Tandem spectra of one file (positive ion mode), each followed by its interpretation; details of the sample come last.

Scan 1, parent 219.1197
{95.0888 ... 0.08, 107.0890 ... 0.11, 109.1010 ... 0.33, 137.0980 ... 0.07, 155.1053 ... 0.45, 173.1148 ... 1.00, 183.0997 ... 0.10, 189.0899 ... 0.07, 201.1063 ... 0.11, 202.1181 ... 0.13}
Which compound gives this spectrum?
Ion formula C10H19O5+; adduct and structure open. A better scan would help confirm this. Retention time: 182 s.

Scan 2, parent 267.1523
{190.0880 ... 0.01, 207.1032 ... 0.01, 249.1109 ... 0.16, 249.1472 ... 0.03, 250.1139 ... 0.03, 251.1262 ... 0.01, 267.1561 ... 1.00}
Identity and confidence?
Ion formula C13H24NaO4+; adduct and structure open. Retention time: 185 s.

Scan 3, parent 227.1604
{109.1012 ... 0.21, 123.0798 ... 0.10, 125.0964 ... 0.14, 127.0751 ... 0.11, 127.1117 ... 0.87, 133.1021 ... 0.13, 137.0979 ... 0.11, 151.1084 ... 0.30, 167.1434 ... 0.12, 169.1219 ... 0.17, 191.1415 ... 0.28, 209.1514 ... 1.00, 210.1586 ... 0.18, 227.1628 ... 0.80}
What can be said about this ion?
Ion C13H23O3+, likely [M+H]+ of C13H22O3; structure open. Retention time: 185 s.
Peak formulas, by exact mass: m/z 109.1012 C8H13+ loss of C5H10O3 | m/z 123.0798 C8H11O+ loss of C5H12O2 | m/z 125.0964 C8H13O+ loss of C5H10O2 | m/z 127.0751 C7H11O2+ loss of C6H12O | m/z 127.1117 C8H15O+ loss of C5H8O2 | m/z 133.1021 C10H13+ loss of C3H10O3 | m/z 137.0979 C9H13O+ loss of C4H10O2 | m/z 167.1434 C11H19O+ loss of C2H4O2 | m/z 169.1219 C10H17O2+ loss of C3H6O | m/z 227.1628 C13H23O3+ precursor

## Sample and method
Organism: Mus musculus
MS platform: maXis
Preparation in this study: Mouse samples and SA113 culture extracts (EtOAc/CHCl3 or MeOH) analysed by LC-MS on a maXis qTOF instrument.
Sample: group: G1
Study: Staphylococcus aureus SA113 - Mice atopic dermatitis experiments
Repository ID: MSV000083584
